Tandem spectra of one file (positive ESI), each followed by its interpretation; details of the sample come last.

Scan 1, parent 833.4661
251.1792 999
269.1898 432
85.0289 326 C4H5O2+
393.2783 259 C27H37O2+
155.0855 195 C12H11+
71.0498 164 C4H7O+
253.1949 148 C19H25+
127.0391 141
411.2894 137 C27H39O3+
129.0547 136
145.0495 127
545.3101 127
397.2370 100 C25H33O4+
159.1168 77 C12H15+
Annotation: Ion formula probably C43H70NaO14+. This ion alone may not settle the call. (p = 0.59). Retention time: 7.4 min.

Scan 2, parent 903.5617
625.2648 999 C35H37N4O7+
565.2440 503 C33H33N4O5+
538.2571 461 C32H34N4O4+•
607.2532 441
537.2498 440 C32H33N4O4+
903.5598 381 precursor
503.2437 219
624.2559 190
885.5513 186 C55H73N4O6+
606.2440 157
581.2768 146 C34H37N4O5+
547.2303 139 C30H33N3O7+•
521.2531 116 C31H37O7+
546.2217 47
Annotation: Tentatively C=Cc1c(C)c2cc3nc(c4c5nc(cc6[nH]c(cc1[nH]2)c(C)c6CC)C(C)=C5C(=O)OC4(O)C(=O)OC)C(CCC(=O)OCC=C(C)CCCC(C)CCCC(C)CCCC(C)C)C3C or a related isomer (C55H74N4O7, [M+H]+). Class: Tetrapyrroles and derivatives. (p = 0.63). Retention time: 7.6 min.
Possible structures for C55H74N4O7 [M+H]+ (probability): C=Cc1c(C)c2cc3nc(c4c5nc(cc6[nH]c(cc1[nH]2)c(C)c6CC)C(C)=C5C(=O)OC4(O)C(=O)OC)C(CCC(=O)OCC=C(C)CCCC(C)CCCC(C)CCCC(C)C)C3C: 0.63; none of these: 0.37

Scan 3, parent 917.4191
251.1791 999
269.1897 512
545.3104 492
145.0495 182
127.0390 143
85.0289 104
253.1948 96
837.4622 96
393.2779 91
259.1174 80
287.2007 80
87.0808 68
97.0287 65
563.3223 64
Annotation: By mass alone: 97.0287 C5H5O2+, 87.0808 C5H11O+, 85.0289 C4H5O2+. Formula: undetermined. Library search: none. Retention time: 7.4 min.

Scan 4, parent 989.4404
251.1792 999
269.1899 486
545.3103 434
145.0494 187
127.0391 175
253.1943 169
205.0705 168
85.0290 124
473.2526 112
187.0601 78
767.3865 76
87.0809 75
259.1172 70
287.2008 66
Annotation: By mass alone: 87.0809 C5H11O+. Formula: undetermined. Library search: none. Retention time: 7.5 min.

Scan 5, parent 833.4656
251.1792 999
269.1896 451
85.0289 330 C4H5O2+
393.2782 255 C27H37O2+
155.0853 177 C12H11+
71.0497 167 C4H7O+
545.3107 156 C31H45O8+
145.0493 154
411.2886 147 C27H39O3+
253.1947 144 C19H25+
127.0390 134
129.0545 129
397.2372 107 C25H33O4+
573.4859 91 C35H66NaO4+
Annotation: Ion formula probably C43H70NaO14+. This ion alone may not settle the call. (p = 0.70). Retention time: 7.5 min.

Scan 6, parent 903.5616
625.2648 999 C35H37N4O7+
565.2443 481 C33H33N4O5+
538.2573 462
537.2494 430 C32H33N4O4+
607.2530 395
903.5601 387 precursor
503.2433 211
885.5513 191 C55H73N4O6+
624.2553 186
581.2761 160 C34H37N4O5+
606.2443 158
547.2305 117 C30H33N3O7+•
521.2544 101
575.2726 47
Annotation: Tentatively C=Cc1c(C)c2cc3nc(c4c5nc(cc6[nH]c(cc1[nH]2)c(C)c6CC)C(C)=C5C(=O)OC4(O)C(=O)OC)C(CCC(=O)OCC=C(C)CCCC(C)CCCC(C)CCCC(C)C)C3C or a related isomer (C55H74N4O7, [M+H]+). (p = 0.63). Retention time: 7.7 min.
Possible structures for C55H74N4O7 [M+H]+ (probability): C=Cc1c(C)c2cc3nc(c4c5nc(cc6[nH]c(cc1[nH]2)c(C)c6CC)C(C)=C5C(=O)OC4(O)C(=O)OC)C(CCC(=O)OCC=C(C)CCCC(C)CCCC(C)CCCC(C)C)C3C: 0.63; none of these: 0.37

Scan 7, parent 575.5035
575.5029 999 precursor
95.0859 363 C7H11+
81.0704 333 C6H9+
109.1014 231 C8H13+
83.0861 215 C6H11+
57.0707 203 C4H9+
71.0862 191 C5H11+
67.0549 184 C5H7+
123.1169 157 C9H15+
97.1015 147 C7H13+
69.0706 142 C5H9+
85.1017 138 C6H13+
239.2368 90 C16H31O+
263.2368 89 C18H31O+
Annotation: C37H67O4+; most likely C37H68O5 as [M+H-H2O]+. No structure assigned. (p = 0.75). Retention time: 7.6 min.

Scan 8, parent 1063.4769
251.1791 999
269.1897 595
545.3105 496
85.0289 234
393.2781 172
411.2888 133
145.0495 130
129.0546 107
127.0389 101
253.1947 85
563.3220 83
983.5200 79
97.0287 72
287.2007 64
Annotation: By mass alone: 97.0287 C5H5O2+, 85.0289 C4H5O2+. Formula: undetermined. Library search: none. Retention time: 7.4 min.

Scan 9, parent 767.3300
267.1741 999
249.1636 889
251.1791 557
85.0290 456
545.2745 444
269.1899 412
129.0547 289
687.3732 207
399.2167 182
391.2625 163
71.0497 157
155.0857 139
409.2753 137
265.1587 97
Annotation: Precursor loses SO3 to 687.3732. By mass alone: 155.0857 C12H11+. Formula: undetermined. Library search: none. Retention time: 7.5 min.

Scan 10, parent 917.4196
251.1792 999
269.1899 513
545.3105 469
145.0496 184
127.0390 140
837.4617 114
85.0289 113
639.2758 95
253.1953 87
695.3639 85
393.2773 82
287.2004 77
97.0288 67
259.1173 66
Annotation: By mass alone: 97.0288 C5H5O2+, 85.0289 C4H5O2+. Formula: undetermined. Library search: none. Retention time: 7.5 min.

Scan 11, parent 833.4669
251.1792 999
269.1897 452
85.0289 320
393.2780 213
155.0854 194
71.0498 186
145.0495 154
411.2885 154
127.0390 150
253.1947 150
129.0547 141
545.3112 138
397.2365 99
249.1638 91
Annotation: By mass alone: 155.0854 C12H11+, 85.0289 C4H5O2+. Formula: undetermined. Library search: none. Retention time: 7.4 min.

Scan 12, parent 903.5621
625.2647 999 C35H37N4O7+
565.2440 466 C33H33N4O5+
538.2573 441
537.2494 432 C32H33N4O4+
903.5626 400 precursor
607.2527 394
885.5534 199 C55H73N4O6+
624.2559 192
503.2442 190
606.2436 156
581.2766 155 C34H37N4O5+
547.2301 137 C30H33N3O7+•
521.2561 110
575.2660 62 C35H35N4O4+
Annotation: Tentatively C=Cc1c(C)c2cc3nc(c4c5nc(cc6[nH]c(cc1[nH]2)c(C)c6CC)C(C)=C5C(=O)OC4(O)C(=O)OC)C(CCC(=O)OCC=C(C)CCCC(C)CCCC(C)CCCC(C)C)C3C or a related isomer (C55H74N4O7, [M+H]+). Class: Tetrapyrroles and derivatives. (p = 0.63). Retention time: 7.5 min.
Possible structures for C55H74N4O7 [M+H]+ (probability): C=Cc1c(C)c2cc3nc(c4c5nc(cc6[nH]c(cc1[nH]2)c(C)c6CC)C(C)=C5C(=O)OC4(O)C(=O)OC)C(CCC(=O)OCC=C(C)CCCC(C)CCCC(C)CCCC(C)C)C3C: 0.63; none of these: 0.37

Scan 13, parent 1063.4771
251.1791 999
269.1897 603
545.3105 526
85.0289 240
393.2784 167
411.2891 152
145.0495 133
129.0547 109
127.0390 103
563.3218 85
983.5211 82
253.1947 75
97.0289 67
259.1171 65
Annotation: By mass alone: 97.0289 C5H5O2+, 85.0289 C4H5O2+. Formula: undetermined. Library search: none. Retention time: 7.5 min.

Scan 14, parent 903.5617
625.2651 999 C35H37N4O7+
565.2441 476 C33H33N4O5+
538.2568 432 C32H34N4O4+•
537.2498 428 C32H33N4O4+
903.5605 415 precursor
607.2525 387
624.2556 218
885.5481 192
606.2456 155 C35H34N4O6+•
503.2432 147
581.2755 140 C34H37N4O5+
547.2294 134
521.2530 117 C31H37O7+
575.2609 47
Annotation: Tentatively C=Cc1c(C)c2cc3nc(c4c5nc(cc6[nH]c(cc1[nH]2)c(C)c6CC)C(C)=C5C(=O)OC4(O)C(=O)OC)C(CCC(=O)OCC=C(C)CCCC(C)CCCC(C)CCCC(C)C)C3C or a related isomer (C55H74N4O7, [M+H]+). Class: Tetrapyrroles and derivatives. (p = 0.63). Retention time: 7.6 min.
Possible structures for C55H74N4O7 [M+H]+ (probability): C=Cc1c(C)c2cc3nc(c4c5nc(cc6[nH]c(cc1[nH]2)c(C)c6CC)C(C)=C5C(=O)OC4(O)C(=O)OC)C(CCC(=O)OCC=C(C)CCCC(C)CCCC(C)CCCC(C)C)C3C: 0.63; none of these: 0.37

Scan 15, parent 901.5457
605.2388 999 C35H33N4O6+
623.2491 732 C35H35N4O7+
901.5447 395 precursor
545.2180 282 C33H29N4O4+
563.2282 240 C33H31N4O5+
622.2406 127 C35H34N4O7+•
573.2125 110 C34H29N4O5+
873.5516 77 C54H73N4O6+
607.2552 73 C35H35N4O6+
547.2346 69 C33H31N4O4+
529.2225 60
883.5378 55 C55H71N4O6+
589.2449 54 C35H33N4O5+
591.2199 49
Annotation: Ion formula probably C55H73N4O7+. (p = 0.64). Retention time: 7.7 min.
Possible structures for C55H72N4O7 [M+H]+ (probability): C=Cc1c(C)c2cc3nc(c4c5[nH]c(cc6nc(cc1[nH]2)C(C=O)=C6CC)c(C)c5C(=O)C4(O)C(=O)OC)C(CCC(=O)OCC=C(C)CCCC(C)CCCC(C)CCCC(C)C)C3C: 0.43; none of these: 0.57

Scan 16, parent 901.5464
605.2386 999 C35H33N4O6+
623.2489 745 C35H35N4O7+
901.5453 372 precursor
545.2178 289 C33H29N4O4+
563.2278 238 C33H31N4O5+
622.2403 115 C35H34N4O7+•
573.2125 108 C34H29N4O5+
547.2327 72 C33H31N4O4+
607.2556 72 C35H35N4O6+
873.5502 70 C54H73N4O6+
589.2445 53 C35H33N4O5+
883.5305 51
591.2210 51
529.2224 49
Annotation: Ion formula probably C55H73N4O7+. (p = 0.64). Retention time: 7.6 min.
Possible structures for C55H72N4O7 [M+H]+ (probability): C=Cc1c(C)c2cc3nc(c4c5[nH]c(cc6nc(cc1[nH]2)C(C=O)=C6CC)c(C)c5C(=O)C4(O)C(=O)OC)C(CCC(=O)OCC=C(C)CCCC(C)CCCC(C)CCCC(C)C)C3C: 0.43; none of these: 0.57

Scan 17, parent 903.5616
625.2651 999 C35H37N4O7+
565.2443 521 C33H33N4O5+
538.2574 448
537.2490 419 C32H33N4O4+
903.5616 405 precursor
607.2536 402 C35H35N4O6+
624.2552 205
503.2451 182 C32H31N4O2+
885.5509 152 C55H73N4O6+
606.2444 150
581.2748 146 C34H37N4O5+
521.2552 140 C32H33N4O3+
547.2294 123
575.2732 58
Annotation: Tentatively C=Cc1c(C)c2cc3nc(c4c5nc(cc6[nH]c(cc1[nH]2)c(C)c6CC)C(C)=C5C(=O)OC4(O)C(=O)OC)C(CCC(=O)OCC=C(C)CCCC(C)CCCC(C)CCCC(C)C)C3C or a related isomer (C55H74N4O7, [M+H]+). Class: Tetrapyrroles and derivatives. (p = 0.62). Retention time: 7.6 min.
Possible structures for C55H74N4O7 [M+H]+ (probability): C=Cc1c(C)c2cc3nc(c4c5nc(cc6[nH]c(cc1[nH]2)c(C)c6CC)C(C)=C5C(=O)OC4(O)C(=O)OC)C(CCC(=O)OCC=C(C)CCCC(C)CCCC(C)CCCC(C)C)C3C: 0.62; none of these: 0.38

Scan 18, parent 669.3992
251.1791 999
269.1899 414
375.2673 260 C27H35O+
527.2994 257 C31H43O7+
393.2787 256 C27H37O2+
145.0493 205
669.3978 175 precursor
127.0389 170
185.1326 155 C14H17+
125.0961 155 C8H13O+
85.0289 142 C4H5O2+
249.1631 120 C19H21+
159.1169 107 C12H15+
145.1009 92 C11H13+
Annotation: Ion formula probably C39H57O9+. This scan alone may not settle the call. (p = 0.76). Retention time: 7.4 min.

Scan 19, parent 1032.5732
85.0289 999 C4H5O2+
415.3203 898 C27H43O3+
129.0546 897
239.0912 879 C12H15O5+
293.1229 815 C12H21O8+
111.0443 663 C6H7O2+
397.3096 575 C27H41O2+
271.2055 566 C19H27O+
275.1123 480 C12H19O7+
257.1017 455 C12H17O6+
147.0651 406 C6H11O4+
83.0497 364 C5H7O+
253.1949 284 C19H25+
153.0545 251 C8H9O3+
Annotation: Tentatively CC1CCC2(OC1)OC1CC3C4CC=C5CC(OC6OC(CO)C(OC7OC(C)C(O)C(O)C7O)C(O)C6OC6OC(C)C(OC7OC(C)C(O)C(O)C7O)C(O)C6O)CCC5(C)C4CCC3(C)C1C2C or a related isomer (C51H82O20, [M+NH4]+). Class: Steroids and steroid derivatives. (p = 0.51). Retention time: 7.5 min.

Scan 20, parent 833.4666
251.1791 999
269.1897 464
85.0289 303 C4H5O2+
393.2782 261 C27H37O2+
155.0855 193 C12H11+
71.0498 156 C4H7O+
411.2890 153 C27H39O3+
253.1949 147 C19H25+
145.0496 142
545.3111 138 C31H45O8+
129.0547 134
127.0390 128
397.2369 98 C25H33O4+
157.1010 74 C12H13+
Annotation: Ion formula probably C43H70NaO14+. This ion alone may not settle the call. (p = 0.57). Retention time: 7.4 min.

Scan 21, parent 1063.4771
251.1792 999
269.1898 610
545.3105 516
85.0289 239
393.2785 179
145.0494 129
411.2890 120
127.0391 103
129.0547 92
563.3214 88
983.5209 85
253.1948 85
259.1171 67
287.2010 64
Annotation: By mass alone: 85.0289 C4H5O2+. Formula: undetermined. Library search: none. Retention time: 7.5 min.

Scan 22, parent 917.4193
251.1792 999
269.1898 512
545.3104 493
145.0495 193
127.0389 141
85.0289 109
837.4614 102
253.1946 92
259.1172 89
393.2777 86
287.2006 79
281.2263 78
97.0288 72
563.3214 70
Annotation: By mass alone: 97.0288 C5H5O2+, 85.0289 C4H5O2+. Formula: undetermined. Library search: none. Retention time: 7.5 min.

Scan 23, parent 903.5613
625.2652 999 C35H37N4O7+
538.2571 443
565.2444 434 C33H33N4O5+
537.2495 408 C32H33N4O4+
903.5603 396 precursor
607.2534 354 C35H35N4O6+
503.2434 183
624.2554 171
885.5517 171 C55H73N4O6+
606.2440 160
581.2760 152 C34H37N4O5+
547.2308 107 C30H33N3O7+•
521.2554 96 C32H33N4O3+
593.2371 42
Annotation: Tentatively C=Cc1c(C)c2cc3nc(c4c5nc(cc6[nH]c(cc1[nH]2)c(C)c6CC)C(C)=C5C(=O)OC4(O)C(=O)OC)C(CCC(=O)OCC=C(C)CCCC(C)CCCC(C)CCCC(C)C)C3C or a related isomer (C55H74N4O7, [M+H]+). Class: Tetrapyrroles and derivatives. (p = 0.63). Retention time: 7.7 min.
Possible structures for C55H74N4O7 [M+H]+ (probability): C=Cc1c(C)c2cc3nc(c4c5nc(cc6[nH]c(cc1[nH]2)c(C)c6CC)C(C)=C5C(=O)OC4(O)C(=O)OC)C(CCC(=O)OCC=C(C)CCCC(C)CCCC(C)CCCC(C)C)C3C: 0.63; none of these: 0.37

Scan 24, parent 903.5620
625.2650 999 C35H37N4O7+
565.2438 508 C33H33N4O5+
538.2568 458 C32H34N4O4+•
537.2488 444 C32H33N4O4+
607.2528 397
903.5619 380 precursor
503.2456 175
885.5449 175
624.2541 171
606.2451 161
581.2763 150 C34H37N4O5+
521.2526 123 C31H37O7+
547.2278 101
575.2579 61
Annotation: Tentatively C=Cc1c(C)c2cc3nc(c4c5nc(cc6[nH]c(cc1[nH]2)c(C)c6CC)C(C)=C5C(=O)OC4(O)C(=O)OC)C(CCC(=O)OCC=C(C)CCCC(C)CCCC(C)CCCC(C)C)C3C or a related isomer (C55H74N4O7, [M+H]+). Class: Tetrapyrroles and derivatives. (p = 0.62). Retention time: 7.6 min.
Possible structures for C55H74N4O7 [M+H]+ (probability): C=Cc1c(C)c2cc3nc(c4c5nc(cc6[nH]c(cc1[nH]2)c(C)c6CC)C(C)=C5C(=O)OC4(O)C(=O)OC)C(CCC(=O)OCC=C(C)CCCC(C)CCCC(C)CCCC(C)C)C3C: 0.62; none of these: 0.38

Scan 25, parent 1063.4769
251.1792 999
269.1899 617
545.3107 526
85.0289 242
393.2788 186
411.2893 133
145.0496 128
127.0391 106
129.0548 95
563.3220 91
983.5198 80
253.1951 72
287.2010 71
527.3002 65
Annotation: Formula: undetermined. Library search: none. Retention time: 7.4 min.

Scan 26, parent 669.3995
251.1791 999
269.1898 367
393.2797 215 C27H37O2+
375.2674 215 C27H35O+
527.3012 208 C31H43O7+
127.0389 169
145.0493 141
125.0961 140 C8H13O+
669.3915 120
159.1170 109 C12H15+
85.0290 108 C4H5O2+
249.1627 97
123.0806 91 C8H11O+
185.1326 84 C14H17+
Annotation: Ion formula probably C39H57O9+. This scan alone may not settle the call. (p = 0.76). Retention time: 7.4 min.

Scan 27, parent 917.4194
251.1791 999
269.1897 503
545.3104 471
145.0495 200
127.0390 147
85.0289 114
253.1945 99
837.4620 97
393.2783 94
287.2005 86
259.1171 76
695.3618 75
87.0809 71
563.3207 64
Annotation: By mass alone: 87.0809 C5H11O+, 85.0289 C4H5O2+. Formula: undetermined. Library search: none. Retention time: 7.4 min.

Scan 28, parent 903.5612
625.2648 999 C35H37N4O7+
565.2441 519 C33H33N4O5+
537.2493 408 C32H33N4O4+
538.2571 402
903.5610 395 precursor
607.2531 391
885.5514 191 C55H73N4O6+
624.2556 186
503.2445 182 C32H31N4O2+
606.2451 171
581.2747 124 C34H37N4O5+
547.2307 122 C30H33N3O7+•
521.2553 104 C32H33N4O3+
575.2750 54 C33H39N2O7+
Annotation: Tentatively C=Cc1c(C)c2cc3nc(c4c5nc(cc6[nH]c(cc1[nH]2)c(C)c6CC)C(C)=C5C(=O)OC4(O)C(=O)OC)C(CCC(=O)OCC=C(C)CCCC(C)CCCC(C)CCCC(C)C)C3C or a related isomer (C55H74N4O7, [M+H]+). (p = 0.63). Retention time: 7.6 min.
Possible structures for C55H74N4O7 [M+H]+ (probability): C=Cc1c(C)c2cc3nc(c4c5nc(cc6[nH]c(cc1[nH]2)c(C)c6CC)C(C)=C5C(=O)OC4(O)C(=O)OC)C(CCC(=O)OCC=C(C)CCCC(C)CCCC(C)CCCC(C)C)C3C: 0.63; none of these: 0.37

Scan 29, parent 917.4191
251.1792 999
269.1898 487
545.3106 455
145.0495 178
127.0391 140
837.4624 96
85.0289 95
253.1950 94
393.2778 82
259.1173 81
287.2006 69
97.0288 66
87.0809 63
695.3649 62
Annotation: By mass alone: 97.0288 C5H5O2+, 87.0809 C5H11O+, 85.0289 C4H5O2+. Formula: undetermined. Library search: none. Retention time: 7.4 min.

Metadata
Source: Arisaema triphyllum
Instrument: Orbitrap Fusion
Setting: botanical garden, adult live plants
Material: flower
Project: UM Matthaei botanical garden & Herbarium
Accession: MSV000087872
